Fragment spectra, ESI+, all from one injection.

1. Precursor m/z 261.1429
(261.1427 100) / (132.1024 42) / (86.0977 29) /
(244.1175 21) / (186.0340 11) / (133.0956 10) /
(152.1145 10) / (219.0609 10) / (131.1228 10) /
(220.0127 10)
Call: [M+H]+ of C11H20N2O5; a weak lead is gamma-Glutamylleucine, CC(C)CC(NC(=O)CCC(N)C(=O)O)C(=O)O or something close to it. Retention time: 96 s.

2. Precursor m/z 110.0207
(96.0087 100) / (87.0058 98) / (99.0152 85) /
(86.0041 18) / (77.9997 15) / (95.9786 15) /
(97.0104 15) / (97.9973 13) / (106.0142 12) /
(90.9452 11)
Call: Reads as magnesium adduct ion (MgC2H4N3O+). This scan alone may not settle the call. Estimated probability 0.90. Retention time: 90 s.

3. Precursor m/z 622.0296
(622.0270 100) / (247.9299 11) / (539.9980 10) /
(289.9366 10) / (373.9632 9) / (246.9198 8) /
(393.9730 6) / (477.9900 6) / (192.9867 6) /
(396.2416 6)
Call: Unassigned. Retention time: 66 s.

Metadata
Organism: Mus musculus
Mass spectrometer: Bruker impact HD (Q-TOF)
Material: serum
Time: embryonic day 17.5
Title: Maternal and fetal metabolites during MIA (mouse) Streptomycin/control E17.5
